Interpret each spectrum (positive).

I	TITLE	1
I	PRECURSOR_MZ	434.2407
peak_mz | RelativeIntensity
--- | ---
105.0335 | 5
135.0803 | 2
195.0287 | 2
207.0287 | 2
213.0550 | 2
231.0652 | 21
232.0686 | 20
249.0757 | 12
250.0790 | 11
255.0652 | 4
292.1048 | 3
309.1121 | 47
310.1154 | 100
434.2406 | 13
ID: Ion formula C28H33O4+; adduct and structure open. The selected precursor is its M+1 isotope peak. Retention time: 8.0 min.

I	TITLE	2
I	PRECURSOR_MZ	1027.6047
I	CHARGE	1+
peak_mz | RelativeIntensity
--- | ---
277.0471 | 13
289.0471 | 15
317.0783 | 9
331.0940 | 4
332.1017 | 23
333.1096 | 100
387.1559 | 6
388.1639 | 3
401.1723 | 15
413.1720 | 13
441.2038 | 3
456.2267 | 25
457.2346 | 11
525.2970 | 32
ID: C66H84NaO8+; most likely C33H42O4 as [2M+Na]+. No structure assigned. This ion alone may not settle the call. (p = 0.76). Retention time: 8.0 min.
Fragment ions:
277.0471: C15H10NaO4+
289.0471: C16H10NaO4+
317.0783: C18H14NaO4+
332.1017: C19H17NaO4+•
333.1096: C19H18NaO4+
387.1559: C23H24NaO4+
401.1723: C24H26NaO4+
413.1720: C25H26NaO4+
456.2267: C28H33NaO4+•
457.2346: C28H34NaO4+

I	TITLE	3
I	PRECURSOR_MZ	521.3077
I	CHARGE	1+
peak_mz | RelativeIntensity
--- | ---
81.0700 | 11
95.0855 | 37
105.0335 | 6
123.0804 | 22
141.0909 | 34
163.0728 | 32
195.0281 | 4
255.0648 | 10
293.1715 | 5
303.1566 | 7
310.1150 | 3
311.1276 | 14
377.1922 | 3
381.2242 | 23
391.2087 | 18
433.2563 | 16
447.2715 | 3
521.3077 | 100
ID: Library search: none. Tentative formulas, best first: C27H46NaO8+ 0.12. By mass alone: 141.0909 C8H13O2+, 123.0804 C8H11O+, 95.0855 C7H11+, 81.0700 C6H9+. Retention time: 8.0 min.

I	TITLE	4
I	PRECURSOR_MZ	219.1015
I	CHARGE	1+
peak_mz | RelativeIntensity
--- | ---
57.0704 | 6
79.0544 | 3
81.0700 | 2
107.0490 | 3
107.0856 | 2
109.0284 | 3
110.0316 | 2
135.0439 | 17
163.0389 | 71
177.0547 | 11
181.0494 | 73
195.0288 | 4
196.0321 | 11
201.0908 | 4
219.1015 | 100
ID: Ion formula C13H15O3+; adduct and structure open. (p = 1.00). Retention time: 8.0 min.
Fragment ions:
57.0704: C4H9+
109.0284: C6H5O2+
135.0439: C8H7O2+ loss of C5H8O
163.0389: C9H7O3+ loss of C4H8
177.0547: C10H9O3+ loss of C3H6
201.0908: C13H13O2+ loss of H2O
219.1015: C13H15O3+ precursor

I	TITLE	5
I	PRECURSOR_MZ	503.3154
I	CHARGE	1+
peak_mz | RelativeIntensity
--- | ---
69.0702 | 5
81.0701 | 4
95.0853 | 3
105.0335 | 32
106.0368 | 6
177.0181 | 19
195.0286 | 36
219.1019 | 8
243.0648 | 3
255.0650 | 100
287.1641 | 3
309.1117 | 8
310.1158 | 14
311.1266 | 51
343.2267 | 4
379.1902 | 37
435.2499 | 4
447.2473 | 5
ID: Tentative composition C33H43O4+. (p = 0.83). Retention time: 8.0 min.
Fragment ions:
69.0702: C5H9+
81.0701: C6H9+
105.0335: C7H5O+
177.0181: C9H5O4+
219.1019: C13H15O3+
255.0650: C15H11O4+
309.1117: C19H17O4+
379.1902: C24H27O4+

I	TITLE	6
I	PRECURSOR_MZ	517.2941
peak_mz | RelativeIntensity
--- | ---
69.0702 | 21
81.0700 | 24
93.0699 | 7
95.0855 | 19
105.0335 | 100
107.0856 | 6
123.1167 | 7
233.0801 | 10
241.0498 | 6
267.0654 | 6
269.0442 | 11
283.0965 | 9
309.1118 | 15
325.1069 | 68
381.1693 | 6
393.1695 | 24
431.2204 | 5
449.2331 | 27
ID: C33H41O5+; most likely C33H40O5 as [M+H]+. No structure assigned. (p = 0.81). Retention time: 8.0 min.
Fragment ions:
69.0702: C5H9+
81.0700: C6H9+
93.0699: C7H9+
95.0855: C7H11+
105.0335: C7H5O+
107.0856: C8H11+
123.1167: C9H15+
233.0801: C13H13O4+
241.0498: C14H9O4+
267.0654: C16H11O4+
269.0442: C15H9O5+
283.0965: C17H15O4+
309.1118: C19H17O4+
325.1069: C19H17O5+
381.1693: C23H25O5+
393.1695: C24H25O5+
431.2204: C28H31O4+ loss of C5H10O
449.2331: C28H33O5+ loss of C5H8

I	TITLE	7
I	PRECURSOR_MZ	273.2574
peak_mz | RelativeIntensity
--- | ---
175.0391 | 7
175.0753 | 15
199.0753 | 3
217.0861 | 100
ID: Ion formula C20H33+; adduct and structure open. A better scan would help confirm this. Some main peaks are unassigned, so the spectrum may be mixed. Retention time: 8.1 min.

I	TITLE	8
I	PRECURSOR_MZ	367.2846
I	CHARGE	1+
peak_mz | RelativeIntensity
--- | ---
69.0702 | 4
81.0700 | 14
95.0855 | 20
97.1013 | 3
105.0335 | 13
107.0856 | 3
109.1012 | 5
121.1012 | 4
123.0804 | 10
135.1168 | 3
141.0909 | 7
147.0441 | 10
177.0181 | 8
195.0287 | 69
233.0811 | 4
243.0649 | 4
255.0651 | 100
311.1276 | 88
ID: Ion formula C22H39O4+; adduct and structure open. A better scan would help confirm this. Some main peaks are unassigned, so the spectrum may be mixed. Retention time: 8.1 min.

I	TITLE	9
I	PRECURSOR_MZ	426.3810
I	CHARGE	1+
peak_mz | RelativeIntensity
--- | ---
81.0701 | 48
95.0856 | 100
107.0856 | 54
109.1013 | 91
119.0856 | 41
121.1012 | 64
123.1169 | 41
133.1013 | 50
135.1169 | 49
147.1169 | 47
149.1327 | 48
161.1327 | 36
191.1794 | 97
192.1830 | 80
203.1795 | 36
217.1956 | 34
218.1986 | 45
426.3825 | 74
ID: Tentative composition C30H49O+. The selected precursor is its M+1 isotope peak. (p = 0.88). Retention time: 8.2 min.

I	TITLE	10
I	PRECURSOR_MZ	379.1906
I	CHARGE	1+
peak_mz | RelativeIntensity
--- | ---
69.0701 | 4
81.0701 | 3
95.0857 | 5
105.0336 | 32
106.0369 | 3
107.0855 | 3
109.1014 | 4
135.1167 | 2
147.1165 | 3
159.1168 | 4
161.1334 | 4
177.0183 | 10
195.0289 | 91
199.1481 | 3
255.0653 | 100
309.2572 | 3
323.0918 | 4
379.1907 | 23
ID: Tentative composition C24H27O4+. (p = 0.51). Retention time: 8.2 min.
Fragment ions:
95.0857: C7H11+
105.0336: C7H5O+
159.1168: C12H15+
177.0183: C9H5O4+
255.0653: C15H11O4+
379.1907: C24H27O4+ precursor

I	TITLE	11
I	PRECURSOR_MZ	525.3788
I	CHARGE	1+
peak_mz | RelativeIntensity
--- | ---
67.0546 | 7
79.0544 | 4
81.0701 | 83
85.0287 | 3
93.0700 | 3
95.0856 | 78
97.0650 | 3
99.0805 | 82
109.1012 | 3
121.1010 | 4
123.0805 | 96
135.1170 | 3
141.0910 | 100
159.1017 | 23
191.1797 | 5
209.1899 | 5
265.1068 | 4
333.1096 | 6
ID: Tentative composition C30H53O7+. This ion alone may not settle the call. (p = 0.84). Retention time: 8.2 min.
Fragment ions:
67.0546: C5H7+
79.0544: C6H7+
81.0701: C6H9+
95.0856: C7H11+
99.0805: C6H11O+
123.0805: C8H11O+
141.0910: C8H13O2+
159.1017: C8H15O3+
191.1797: C14H23+
209.1899: C14H25O+
265.1068: C14H17O5+

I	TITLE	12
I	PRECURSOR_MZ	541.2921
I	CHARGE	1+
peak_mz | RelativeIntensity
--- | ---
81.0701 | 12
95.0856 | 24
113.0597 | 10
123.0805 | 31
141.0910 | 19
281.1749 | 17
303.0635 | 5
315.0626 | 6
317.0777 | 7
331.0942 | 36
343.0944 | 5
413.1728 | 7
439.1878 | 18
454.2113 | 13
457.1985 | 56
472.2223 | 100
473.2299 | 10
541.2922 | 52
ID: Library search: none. Tentative formulas, best first: C28H46O8P+ 0.80; C33H42NaO5+ 0.11. Top candidate: [M+H]+ of C28H45O8P. If C28H46O8P+: fragment formulas: 473.2299 C23H38O8P+, 457.1985 C22H34O8P+, 439.1878 C22H32O7P+, 413.1728 C20H30O7P+, 343.0944 C15H20O7P+, 331.0942 C14H20O7P+, 317.0777 C13H18O7P+, 315.0626 C13H16O7P+, 303.0635 C12H16O7P+, 281.1749 C16H25O4+, 141.0910 C8H13O2+, 123.0805 C8H11O+, 113.0597 C6H9O2+, 95.0856 C7H11+, 81.0701 C6H9+. Precursor loses C5H8 to 473.2299. Retention time: 8.2 min.

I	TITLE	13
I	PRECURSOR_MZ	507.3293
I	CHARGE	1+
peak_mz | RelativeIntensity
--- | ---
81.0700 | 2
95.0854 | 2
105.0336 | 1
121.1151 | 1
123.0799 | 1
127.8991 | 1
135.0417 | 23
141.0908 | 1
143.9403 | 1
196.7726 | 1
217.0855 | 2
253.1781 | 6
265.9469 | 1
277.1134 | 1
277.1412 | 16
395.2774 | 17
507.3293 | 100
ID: C27H48NaO7+; most likely C27H48O7 as [M+Na]+. No structure assigned. (p = 0.78). Retention time: 8.2 min.
Fragment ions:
81.0700: C6H9+
95.0854: C7H11+
105.0336: C7H5O+
123.0799: C8H11O+
135.0417: C6H8NaO2+
141.0908: C8H13O2+
217.0855: C13H13O3+
253.1781: C13H26NaO3+
277.1412: C14H22NaO4+
395.2774: C21H40NaO5+
507.3293: C27H48NaO7+ precursor

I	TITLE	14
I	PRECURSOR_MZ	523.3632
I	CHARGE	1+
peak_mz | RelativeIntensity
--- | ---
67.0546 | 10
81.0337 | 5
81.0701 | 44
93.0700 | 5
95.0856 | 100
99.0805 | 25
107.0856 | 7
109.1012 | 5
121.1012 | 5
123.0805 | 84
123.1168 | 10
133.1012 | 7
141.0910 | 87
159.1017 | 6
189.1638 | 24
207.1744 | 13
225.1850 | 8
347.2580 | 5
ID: Tentative composition C30H51O7+. (p = 0.70). Retention time: 8.2 min.
Fragment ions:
67.0546: C5H7+
81.0337: C5H5O+
81.0701: C6H9+
93.0700: C7H9+
95.0856: C7H11+
99.0805: C6H11O+
107.0856: C8H11+
109.1012: C8H13+
123.0805: C8H11O+
123.1168: C9H15+
133.1012: C10H13+
141.0910: C8H13O2+
159.1017: C8H15O3+
189.1638: C14H21+
207.1744: C14H23O+
225.1850: C14H25O2+
347.2580: C22H35O3+

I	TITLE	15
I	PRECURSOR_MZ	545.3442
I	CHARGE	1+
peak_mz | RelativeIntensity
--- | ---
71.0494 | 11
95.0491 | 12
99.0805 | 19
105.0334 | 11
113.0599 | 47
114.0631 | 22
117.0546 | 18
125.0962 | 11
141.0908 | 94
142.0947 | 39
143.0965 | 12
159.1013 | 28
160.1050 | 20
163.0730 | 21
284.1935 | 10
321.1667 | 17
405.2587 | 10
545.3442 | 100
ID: Tentative composition C30H50NaO7+. This ion alone may not settle the call. (p = 0.76). Retention time: 8.3 min.
Fragment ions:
71.0494: C4H7O+
95.0491: C6H7O+
99.0805: C6H11O+
105.0334: C7H5O+
113.0599: C6H9O2+
117.0546: C5H9O3+
125.0962: C8H13O+
141.0908: C8H13O2+
159.1013: C8H15O3+
163.0730: C8H12NaO2+
321.1667: C16H26NaO5+
545.3442: C30H50NaO7+ precursor

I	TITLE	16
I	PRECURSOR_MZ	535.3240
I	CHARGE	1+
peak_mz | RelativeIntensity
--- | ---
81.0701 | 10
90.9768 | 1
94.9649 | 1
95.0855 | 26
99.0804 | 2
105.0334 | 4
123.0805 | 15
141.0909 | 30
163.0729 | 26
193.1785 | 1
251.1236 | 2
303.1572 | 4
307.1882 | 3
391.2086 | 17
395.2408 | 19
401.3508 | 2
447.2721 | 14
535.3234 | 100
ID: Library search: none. Tentative formulas, best first: C28H48NaO8+ 0.61. Top candidate: [M+Na]+ of C28H48O8. If C28H48NaO8+: assigned ions: 447.2721 C24H40NaO6+, 395.2408 C20H36NaO6+, 391.2086 C20H32NaO6+, 307.1882 C16H28NaO4+, 303.1572 C16H24NaO4+, 163.0729 C8H12NaO2+, 141.0909 C8H13O2+, 123.0805 C8H11O+, 105.0334 C7H5O+, 99.0804 C6H11O+, 95.0855 C7H11+, 81.0701 C6H9+. Retention time: 8.3 min.

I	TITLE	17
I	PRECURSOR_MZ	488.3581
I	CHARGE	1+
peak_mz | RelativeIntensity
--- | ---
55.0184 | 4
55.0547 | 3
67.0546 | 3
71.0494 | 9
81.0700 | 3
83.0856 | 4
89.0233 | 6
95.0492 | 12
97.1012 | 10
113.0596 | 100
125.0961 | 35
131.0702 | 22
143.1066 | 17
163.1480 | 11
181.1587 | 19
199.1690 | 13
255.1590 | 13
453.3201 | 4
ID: Tentative composition C26H50NO7+. (p = 0.80). Retention time: 8.3 min.
Fragment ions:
71.0494: C4H7O+
83.0856: C6H11+
89.0233: C3H5O3+
95.0492: C6H7O+
97.1012: C7H13+
113.0596: C6H9O2+
125.0961: C8H13O+
131.0702: C6H11O3+
143.1066: C8H15O2+
163.1480: C12H19+
181.1587: C12H21O+
199.1690: C12H23O2+
255.1590: C14H23O4+

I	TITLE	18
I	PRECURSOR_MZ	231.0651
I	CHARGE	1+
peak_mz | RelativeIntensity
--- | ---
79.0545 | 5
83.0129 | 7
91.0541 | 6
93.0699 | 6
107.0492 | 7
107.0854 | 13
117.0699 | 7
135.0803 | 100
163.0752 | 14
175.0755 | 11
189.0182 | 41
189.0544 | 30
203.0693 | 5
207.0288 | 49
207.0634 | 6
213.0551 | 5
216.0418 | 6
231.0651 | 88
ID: Ion formula C13H11O4+; adduct and structure open. Retention time: 8.3 min.

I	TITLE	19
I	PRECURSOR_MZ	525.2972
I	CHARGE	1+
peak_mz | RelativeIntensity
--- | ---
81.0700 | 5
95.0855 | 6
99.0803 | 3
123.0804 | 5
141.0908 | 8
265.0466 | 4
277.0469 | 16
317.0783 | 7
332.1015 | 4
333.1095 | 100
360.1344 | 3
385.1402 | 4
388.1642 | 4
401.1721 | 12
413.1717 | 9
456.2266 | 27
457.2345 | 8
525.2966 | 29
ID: C33H42NaO4+; most likely C33H42O4 as [M+Na]+. No structure assigned. (p = 0.84). Retention time: 8.4 min.
Fragment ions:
81.0700: C6H9+
95.0855: C7H11+
123.0804: C8H11O+
141.0908: C8H13O2+
277.0469: C15H10NaO4+
317.0783: C18H14NaO4+
333.1095: C19H18NaO4+
401.1721: C24H26NaO4+
413.1717: C25H26NaO4+
456.2266: C28H33NaO4+•
457.2345: C28H34NaO4+ loss of C5H8
525.2966: C33H42NaO4+ precursor
Ranked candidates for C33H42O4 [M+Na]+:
Nemorosone, CC(C)=CCC1=C(O)C2(CC=C(C)C)CC(CC=C(C)C)C(C)(C)C(C(=O)c3ccccc3)(C1=O)C2=O, p=0.07
7-epiclusianone, CC(C)=CCC1CC2(CC=C(C)C)C(=O)C(C(=O)c3ccccc3)=C(O)C(CC=C(C)C)(C2=O)C1(C)C, p=0.04
not listed, p=0.89

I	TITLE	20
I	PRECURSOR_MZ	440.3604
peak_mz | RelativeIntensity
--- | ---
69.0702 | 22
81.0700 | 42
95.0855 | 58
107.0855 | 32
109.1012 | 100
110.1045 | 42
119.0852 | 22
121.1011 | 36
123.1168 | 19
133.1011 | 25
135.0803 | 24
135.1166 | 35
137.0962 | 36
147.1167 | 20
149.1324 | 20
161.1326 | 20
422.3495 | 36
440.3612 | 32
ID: Ion formula C30H47O2+; adduct and structure open. The selected precursor is its M+1 isotope peak. (p = 0.93). Retention time: 8.4 min.

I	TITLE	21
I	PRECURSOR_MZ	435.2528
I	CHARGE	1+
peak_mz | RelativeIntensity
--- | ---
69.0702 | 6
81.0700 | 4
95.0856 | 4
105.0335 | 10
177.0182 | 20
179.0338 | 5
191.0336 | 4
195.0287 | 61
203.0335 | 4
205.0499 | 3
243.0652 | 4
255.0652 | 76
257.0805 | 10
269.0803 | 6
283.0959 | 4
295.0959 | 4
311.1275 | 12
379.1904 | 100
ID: Tentative composition C28H35O4+. Likely class: Benzene and substituted derivatives. (p = 0.80). Retention time: 8.4 min.
Fragment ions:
69.0702: C5H9+
81.0700: C6H9+
105.0335: C7H5O+
177.0182: C9H5O4+
179.0338: C9H7O4+
191.0336: C10H7O4+
243.0652: C14H11O4+
255.0652: C15H11O4+
257.0805: C15H13O4+
269.0803: C16H13O4+
311.1275: C19H19O4+
379.1904: C24H27O4+ loss of C4H8

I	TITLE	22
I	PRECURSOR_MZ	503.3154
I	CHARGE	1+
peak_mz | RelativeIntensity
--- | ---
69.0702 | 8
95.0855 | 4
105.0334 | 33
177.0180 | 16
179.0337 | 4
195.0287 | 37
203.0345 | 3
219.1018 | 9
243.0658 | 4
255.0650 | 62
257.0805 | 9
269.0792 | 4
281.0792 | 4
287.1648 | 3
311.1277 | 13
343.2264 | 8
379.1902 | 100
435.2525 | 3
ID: Tentative composition C33H43O4+. (p = 0.83). Retention time: 8.4 min.
Fragment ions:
69.0702: C5H9+
105.0334: C7H5O+
177.0180: C9H5O4+
179.0337: C9H7O4+
219.1018: C13H15O3+
243.0658: C14H11O4+
255.0650: C15H11O4+
257.0805: C15H13O4+
311.1277: C19H19O4+
343.2264: C22H31O3+
379.1902: C24H27O4+

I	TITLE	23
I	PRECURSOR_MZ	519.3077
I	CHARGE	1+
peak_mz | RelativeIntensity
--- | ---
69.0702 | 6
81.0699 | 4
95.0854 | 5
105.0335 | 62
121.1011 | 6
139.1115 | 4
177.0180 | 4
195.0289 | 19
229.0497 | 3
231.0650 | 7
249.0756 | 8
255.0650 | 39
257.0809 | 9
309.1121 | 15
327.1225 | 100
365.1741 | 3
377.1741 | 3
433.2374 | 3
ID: Tentative composition C31H44NaO5+. This ion alone may not settle the call. (p = 0.68). Retention time: 8.4 min.
Fragment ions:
69.0702: C5H9+
81.0699: C6H9+
95.0854: C7H11+
105.0335: C7H5O+
139.1115: C9H15O+
195.0289: C9H7O5+
231.0650: C13H11O4+
249.0756: C13H13O5+
255.0650: C15H11O4+
257.0809: C15H13O4+
309.1121: C19H17O4+
327.1225: C19H19O5+

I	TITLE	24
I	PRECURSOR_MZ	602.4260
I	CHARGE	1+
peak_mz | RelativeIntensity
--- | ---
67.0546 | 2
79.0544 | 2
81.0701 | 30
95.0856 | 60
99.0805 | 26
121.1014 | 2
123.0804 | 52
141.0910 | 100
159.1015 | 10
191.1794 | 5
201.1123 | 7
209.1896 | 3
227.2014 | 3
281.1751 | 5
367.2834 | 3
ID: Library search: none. Tentative formulas, best first: C32H60NO9+ 0.75. Top candidate: [M+NH4]+ of C32H56O9. If C32H60NO9+: fragments: 281.1751 C16H25O4+, 201.1123 C10H17O4+, 191.1794 C14H23+, 159.1015 C8H15O3+, 141.0910 C8H13O2+, 123.0804 C8H11O+, 99.0805 C6H11O+, 95.0856 C7H11+, 81.0701 C6H9+. Retention time: 8.4 min.

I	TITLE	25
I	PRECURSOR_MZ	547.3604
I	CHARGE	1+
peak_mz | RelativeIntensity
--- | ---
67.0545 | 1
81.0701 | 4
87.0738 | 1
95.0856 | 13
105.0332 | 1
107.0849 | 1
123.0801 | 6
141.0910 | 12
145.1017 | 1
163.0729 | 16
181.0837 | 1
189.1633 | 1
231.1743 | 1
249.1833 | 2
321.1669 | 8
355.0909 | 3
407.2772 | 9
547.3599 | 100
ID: Tentative composition C30H52NaO7+. A better scan would help confirm this. (p = 0.75). Retention time: 8.5 min.
Fragment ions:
67.0545: C5H7+
81.0701: C6H9+
95.0856: C7H11+
105.0332: C7H5O+
107.0849: C8H11+
123.0801: C8H11O+
141.0910: C8H13O2+
145.1017: C11H13+
163.0729: C8H12NaO2+
181.0837: C8H14NaO3+
189.1633: C14H21+
231.1743: C16H23O+
249.1833: C14H26NaO2+
321.1669: C16H26NaO5+
407.2772: C22H40NaO5+
547.3599: C30H52NaO7+ precursor

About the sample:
Source given for the study: environmental samples
Mass spectrometer: Q Exactive
Study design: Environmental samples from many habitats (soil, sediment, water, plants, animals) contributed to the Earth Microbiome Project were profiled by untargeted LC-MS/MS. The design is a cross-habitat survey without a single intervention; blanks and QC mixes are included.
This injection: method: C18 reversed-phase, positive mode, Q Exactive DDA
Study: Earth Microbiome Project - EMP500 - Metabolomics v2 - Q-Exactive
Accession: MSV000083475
